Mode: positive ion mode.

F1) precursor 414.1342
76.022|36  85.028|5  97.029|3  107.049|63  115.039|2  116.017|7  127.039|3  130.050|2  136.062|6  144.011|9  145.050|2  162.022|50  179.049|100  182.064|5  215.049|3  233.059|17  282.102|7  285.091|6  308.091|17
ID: [M+H]+ of C17H23N3O7S; a weak lead is S-(4-Hydroxybenzyl)glutathione, NC(CCC(=O)NC(CSCc1ccc(O)cc1)C(=O)NCC(=O)O)C(=O)O or something close to it. Likely class: Carboxylic acids and derivatives. Confidence 0.65. RT = 1.7 min.
Fragment ions: 76.022 = C2H6NS+ | 85.028 = C4H5O2+ | 107.049 = C7H7O+ | 116.017 = C4H6NOS+ | 144.011 = C5H6NO2S+ | 162.022 = C5H8NO3S+ | 182.064 = C9H12NOS+ | 282.102 = C10H20NO6S+ | 285.091 = C12H17N2O4S+ | 308.091 = C10H18N3O6S+
Candidates for C17H23N3O7S [M+H]+, with the chance of each: S-(4-Hydroxybenzyl)glutathione, NC(CCC(=O)NC(CSCc1ccc(O)cc1)C(=O)NCC(=O)O)C(=O)O (0.17) | NC(CCC(=O)NC(CSCc1ccccc1O)C(=O)NCC(=O)O)C(=O)O (0.03) | something else (0.80)

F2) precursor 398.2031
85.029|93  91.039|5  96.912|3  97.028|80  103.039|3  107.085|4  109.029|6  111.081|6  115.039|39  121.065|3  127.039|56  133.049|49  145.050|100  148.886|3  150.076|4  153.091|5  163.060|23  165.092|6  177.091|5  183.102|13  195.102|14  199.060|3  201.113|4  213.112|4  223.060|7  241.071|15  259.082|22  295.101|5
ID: [M+NH4]+ of C16H28O10; a weak lead is C=C(C)CCOC1OC(COC2OCC(O)C(O)C2O)C(O)C(O)C1O or something close to it. Likely class: Fatty Acyls. Confidence 0.52. RT = 1.7 min.
Fragment ions: 85.029 = C4H5O2+ | 91.039 = C3H7O3+ | 97.028 = C5H5O2+ | 107.085 = C8H11+ | 109.029 = C6H5O2+ | 111.081 = C7H11O+ | 115.039 = C5H7O3+ | 127.039 = C6H7O3+ | 133.049 = C5H9O4+ | 145.050 = C6H9O4+ | 150.076 = C5H12NO4+ | 153.091 = C9H13O2+ | 163.060 = C6H11O5+ | 165.092 = C10H13O2+ | 177.091 = C11H13O2+ | 183.102 = C10H15O3+ | 195.102 = C11H15O3+ | 201.113 = C10H17O4+ | 213.112 = C11H17O4+
Candidates for C16H28O10 [M+NH4]+, with the chance of each: C=C(C)CCOC1OC(COC2OCC(O)C(O)C2O)C(O)C(O)C1O (0.08) | C=C(C)CCOC1OC(COC2OC(CO)C(O)C2O)C(O)C(O)C1O (0.05) | CCC=CCOC1OC(COC2OCC(O)C(O)C2O)C(O)C(O)C1O (0.05) | something else (0.82)

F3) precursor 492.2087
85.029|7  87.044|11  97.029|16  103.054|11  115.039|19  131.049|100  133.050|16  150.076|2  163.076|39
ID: [M+NH4]+ of C21H30O12; a weak lead is COc1cc(C=CCO)ccc1OC1OC(COC2OCC(O)(CO)C2O)C(O)C(O)C1O or something close to it. Confidence 0.52. RT = 1.7 min.
Fragment ions: 85.029 = C4H5O2+ | 87.044 = C4H7O2+ | 97.029 = C5H5O2+ | 103.054 = C8H7+ | 115.039 = C5H7O3+ | 131.049 = C9H7O+ | 133.050 = C5H9O4+ | 163.076 = C10H11O2+
Candidates for C21H30O12 [M+NH4]+, with the chance of each: COc1cc(C=CCO)ccc1OC1OC(CO)C(O)C(OC2OCC(O)(CO)C2O)C1O (0.06) | COc1cc(C=CCOC2OC(COC3OCC(O)(CO)C3O)C(O)C(O)C2O)ccc1O (0.04) | COc1cc(C=CCO)ccc1OC1OC(COC2OCC(O)(CO)C2O)C(O)C(O)C1O (0.04) | something else (0.86)

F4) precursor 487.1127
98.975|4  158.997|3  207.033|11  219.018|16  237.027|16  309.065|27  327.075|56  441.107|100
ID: Likely metal adduct ion. Confidence 0.55. RT = 1.9 min

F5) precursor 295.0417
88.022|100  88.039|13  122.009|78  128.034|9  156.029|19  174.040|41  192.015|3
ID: Best ion formula, uncertain: C9H15N2O5S2+. Another ion of the same compound would help confirm this. Confidence 0.72. RT = 1.9 min.
Fragment ions: 88.022 = C3H6NS+ | 88.039 = C3H6NO2+ | 128.034 = C5H6NO3+ | 156.029 = C6H6NO4+

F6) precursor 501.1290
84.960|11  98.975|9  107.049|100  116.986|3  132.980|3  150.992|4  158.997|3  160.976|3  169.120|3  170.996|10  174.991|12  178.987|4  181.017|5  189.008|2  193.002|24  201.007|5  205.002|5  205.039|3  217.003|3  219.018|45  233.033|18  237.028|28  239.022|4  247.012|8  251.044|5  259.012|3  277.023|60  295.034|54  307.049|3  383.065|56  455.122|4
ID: Likely metal adduct ion. Confidence 0.53. RT = 1.9 min

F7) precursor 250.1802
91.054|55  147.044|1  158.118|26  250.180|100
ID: C15H24NO2+; most likely C15H24NO2 as [M]+. No structure assigned. Confidence 0.83. RT = 2.0 min.
Fragment ions: 91.054 = C7H7+ | 158.118 = C8H16NO2+ | 250.180 = C15H24NO2+ (precursor)
Candidates, with the chance of each: C[N+](C)(CCCCCC(=O)O)Cc1ccccc1 as [M]+ (in silico) (0.14) | 8-(benzylamino)octanoic acid, O=C(O)CCCCCCCNCc1ccccc1 as [M+H]+ (0.04) | something else (0.82)

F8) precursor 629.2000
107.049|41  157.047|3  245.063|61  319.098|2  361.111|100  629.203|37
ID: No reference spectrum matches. Formula candidates: C33H34NaO11+ (85% of fragment height). If right, neutral C33H34O11, [M+Na]+. Assuming C33H34NaO11+: fragment formulas: 361.111 C13H22NaO10+, 245.063 C8H14NaO7+, 107.049 C7H7O+. RT = 2.1 min

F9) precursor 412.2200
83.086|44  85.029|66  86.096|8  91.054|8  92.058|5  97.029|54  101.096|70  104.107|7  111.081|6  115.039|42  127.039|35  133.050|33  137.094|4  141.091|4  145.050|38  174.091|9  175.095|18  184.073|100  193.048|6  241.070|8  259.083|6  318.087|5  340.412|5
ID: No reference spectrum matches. No confident formula. By mass alone: 145.050 C6H9O4+, 127.039 C6H7O3+, 115.039 C5H7O3+, 111.081 C7H11O+, 104.107 C5H14NO+, 101.096 C6H13O+, 97.029 C5H5O2+, 91.054 C7H7+, 86.096 C5H12N+, 85.029 C4H5O2+, 83.086 C6H11+. RT = 2.2 min

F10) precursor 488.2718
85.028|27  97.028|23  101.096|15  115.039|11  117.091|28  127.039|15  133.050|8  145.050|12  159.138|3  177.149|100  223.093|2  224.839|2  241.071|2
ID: Best ion formula, uncertain: C20H42NO12+. Confidence 0.70. RT = 2.3 min.
Fragment ions: 85.028 = C4H5O2+ | 97.028 = C5H5O2+ | 101.096 = C6H13O+ | 115.039 = C5H7O3+ | 117.091 = C6H13O2+ | 127.039 = C6H7O3+ | 133.050 = C5H9O4+ | 145.050 = C6H9O4+ | 177.149 = C9H21O3+

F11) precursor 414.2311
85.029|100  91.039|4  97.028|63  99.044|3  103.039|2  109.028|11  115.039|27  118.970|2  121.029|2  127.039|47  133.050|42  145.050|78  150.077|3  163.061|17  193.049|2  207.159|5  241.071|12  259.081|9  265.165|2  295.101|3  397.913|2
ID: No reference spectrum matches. Formula candidates: C21H36NO5S+ (83% of fragment height). If right, neutral C21H35NO5S, [M+H]+. Assuming C21H36NO5S+: peaks explained: 207.159 C10H23O4+, 163.061 C6H11O5+, 145.050 C6H9O4+, 133.050 C5H9O4+, 127.039 C6H7O3+, 115.039 C5H7O3+, 109.028 C6H5O2+, 97.028 C5H5O2+, 85.029 C4H5O2+. RT = 2.4 min

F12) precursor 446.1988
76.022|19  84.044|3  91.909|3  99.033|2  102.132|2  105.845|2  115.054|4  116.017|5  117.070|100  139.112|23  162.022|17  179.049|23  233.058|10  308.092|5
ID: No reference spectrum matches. No confident formula. By mass alone: 139.112 C9H15O+, 117.070 C9H9+. RT = 2.4 min

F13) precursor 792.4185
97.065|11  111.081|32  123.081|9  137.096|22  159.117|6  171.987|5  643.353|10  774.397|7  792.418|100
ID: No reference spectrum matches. No confident formula. By mass alone: 159.117 C12H15+, 137.096 C9H13O+, 123.081 C8H11O+, 111.081 C7H11O+, 97.065 C6H9O+. RT = 2.6 min

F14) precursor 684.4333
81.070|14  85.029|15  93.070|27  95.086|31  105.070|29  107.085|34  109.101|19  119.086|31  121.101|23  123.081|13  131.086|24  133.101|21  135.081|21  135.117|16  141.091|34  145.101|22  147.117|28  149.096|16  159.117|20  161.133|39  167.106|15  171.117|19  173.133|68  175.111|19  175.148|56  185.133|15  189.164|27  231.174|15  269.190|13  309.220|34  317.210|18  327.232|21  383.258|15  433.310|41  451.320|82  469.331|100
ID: C36H62NO11+; most likely C36H58O11 as [M+NH4]+. No structure assigned. Confidence 0.94. RT = 2.6 min.
Fragment ions: 81.070 = C6H9+ | 85.029 = C4H5O2+ | 93.070 = C7H9+ | 95.086 = C7H11+ | 105.070 = C8H9+ | 107.085 = C8H11+ | 109.101 = C8H13+ | 119.086 = C9H11+ | 121.101 = C9H13+ | 123.081 = C8H11O+ | 131.086 = C10H11+ | 133.101 = C10H13+ | 135.081 = C9H11O+ | 135.117 = C10H15+ | 141.091 = C8H13O2+ | 145.101 = C11H13+ | 147.117 = C11H15+ | 149.096 = C10H13O+ | 159.117 = C12H15+ | 161.133 = C12H17+ | 167.106 = C10H15O2+ | 171.117 = C13H15+ | 173.133 = C13H17+ | 175.111 = C12H15O+ | 175.148 = C13H19+ | 185.133 = C14H17+ | 189.164 = C14H21+ | 231.174 = C16H23O+ | 269.190 = C19H25O+ | 327.232 = C22H31O2+

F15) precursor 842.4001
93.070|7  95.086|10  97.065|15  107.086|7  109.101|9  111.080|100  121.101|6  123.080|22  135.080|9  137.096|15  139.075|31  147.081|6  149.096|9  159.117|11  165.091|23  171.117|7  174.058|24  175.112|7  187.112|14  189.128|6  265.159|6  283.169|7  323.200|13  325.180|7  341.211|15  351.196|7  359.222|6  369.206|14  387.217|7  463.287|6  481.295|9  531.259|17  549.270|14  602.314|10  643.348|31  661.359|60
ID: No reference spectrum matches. No confident formula. By mass alone: 171.117 C13H15+, 159.117 C12H15+, 149.096 C10H13O+, 137.096 C9H13O+, 135.080 C9H11O+, 123.080 C8H11O+, 121.101 C9H13+, 111.080 C7H11O+, 109.101 C8H13+, 107.086 C8H11+, 97.065 C6H9O+, 95.086 C7H11+, 93.070 C7H9+. RT = 2.6 min

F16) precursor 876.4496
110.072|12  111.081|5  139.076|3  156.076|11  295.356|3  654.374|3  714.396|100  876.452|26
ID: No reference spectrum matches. No confident formula. Losses from the precursor: C6H10O5 to 714.396. By mass alone: 156.076 C6H10N3O2+. RT = 2.6 min

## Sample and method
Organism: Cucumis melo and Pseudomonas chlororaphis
Mass spectrometer: Q Exactive
Preparation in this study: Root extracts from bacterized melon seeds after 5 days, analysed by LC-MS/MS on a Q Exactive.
Time: 5 days
Setting: root position: inicio
Treatment: Pseudomonas chlororaphis 1606
Material: seed root
Study: Bacterized roots 3
